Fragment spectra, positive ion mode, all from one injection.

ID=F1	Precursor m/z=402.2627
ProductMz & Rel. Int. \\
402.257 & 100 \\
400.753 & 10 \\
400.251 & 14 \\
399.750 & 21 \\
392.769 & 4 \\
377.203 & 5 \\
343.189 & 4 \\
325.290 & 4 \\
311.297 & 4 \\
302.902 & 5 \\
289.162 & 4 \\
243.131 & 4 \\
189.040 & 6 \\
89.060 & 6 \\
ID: Mass differences fit C3H9N to 343.189. By mass alone: 89.060 C4H9O2+. No confident formula. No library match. RT 6.6 min.

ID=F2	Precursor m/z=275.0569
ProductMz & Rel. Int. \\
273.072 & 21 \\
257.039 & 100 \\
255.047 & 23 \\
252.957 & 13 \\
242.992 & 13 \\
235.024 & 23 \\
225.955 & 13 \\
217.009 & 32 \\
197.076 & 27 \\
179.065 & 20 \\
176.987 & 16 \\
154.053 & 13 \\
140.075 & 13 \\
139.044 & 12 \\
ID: Tentative composition C14H11O6+. A better scan would help confirm this. Much of the strong signal is not assigned to this ion. RT 1.1 min.

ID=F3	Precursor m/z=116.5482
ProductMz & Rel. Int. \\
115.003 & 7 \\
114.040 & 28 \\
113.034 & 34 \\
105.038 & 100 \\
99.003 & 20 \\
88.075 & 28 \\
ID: No confident formula. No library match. RT 2.6 min.

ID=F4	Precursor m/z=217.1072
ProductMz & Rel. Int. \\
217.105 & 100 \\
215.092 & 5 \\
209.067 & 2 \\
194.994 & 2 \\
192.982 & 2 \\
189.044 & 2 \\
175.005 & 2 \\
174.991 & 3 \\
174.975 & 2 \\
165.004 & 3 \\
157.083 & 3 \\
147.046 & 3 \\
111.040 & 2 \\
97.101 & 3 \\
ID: Tentative composition C10H17O5+. This spectrum alone may not be enough to confirm it. RT 2.8 min.

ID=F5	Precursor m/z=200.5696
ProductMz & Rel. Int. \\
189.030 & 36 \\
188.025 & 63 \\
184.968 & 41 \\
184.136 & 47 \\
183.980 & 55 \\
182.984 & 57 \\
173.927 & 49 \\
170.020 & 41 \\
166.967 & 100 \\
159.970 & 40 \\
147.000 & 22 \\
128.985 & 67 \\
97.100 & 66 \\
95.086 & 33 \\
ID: No confident formula. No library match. RT 3.0 min.

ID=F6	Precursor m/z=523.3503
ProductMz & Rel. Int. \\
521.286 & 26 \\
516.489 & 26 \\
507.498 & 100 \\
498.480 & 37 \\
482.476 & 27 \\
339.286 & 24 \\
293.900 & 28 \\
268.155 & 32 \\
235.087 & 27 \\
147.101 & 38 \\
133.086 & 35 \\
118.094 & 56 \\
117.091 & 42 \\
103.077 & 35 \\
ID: By mass alone: 103.077 C5H11O2+. No confident formula. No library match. RT 5.8 min.

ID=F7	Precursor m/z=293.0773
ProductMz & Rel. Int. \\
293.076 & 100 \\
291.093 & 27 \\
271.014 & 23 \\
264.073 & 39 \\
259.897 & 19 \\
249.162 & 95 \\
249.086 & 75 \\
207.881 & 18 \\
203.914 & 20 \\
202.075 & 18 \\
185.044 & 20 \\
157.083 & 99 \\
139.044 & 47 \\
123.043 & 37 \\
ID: Tentative composition C11H14N2NaO6+. This ion alone may not settle the call. RT 2.0 min.

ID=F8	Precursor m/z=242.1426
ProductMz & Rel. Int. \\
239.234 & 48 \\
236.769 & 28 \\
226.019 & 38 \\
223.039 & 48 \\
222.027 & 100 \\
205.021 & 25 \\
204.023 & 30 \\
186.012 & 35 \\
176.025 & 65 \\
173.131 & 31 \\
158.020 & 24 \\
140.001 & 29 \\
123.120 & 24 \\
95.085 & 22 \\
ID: No confident formula. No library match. RT 6.5 min.

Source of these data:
Organism or sample type: Homo sapiens
Instrument: maXis
Preparation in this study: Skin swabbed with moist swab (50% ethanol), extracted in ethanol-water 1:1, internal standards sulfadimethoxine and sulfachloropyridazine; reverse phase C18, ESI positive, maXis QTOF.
Material: facial skin swab
Clinical group: healthy
Method: C18 reverse phase, ESI positive, maXis
Extract: ethanol-water 1:1
Study: Shiseido skin samples
Repository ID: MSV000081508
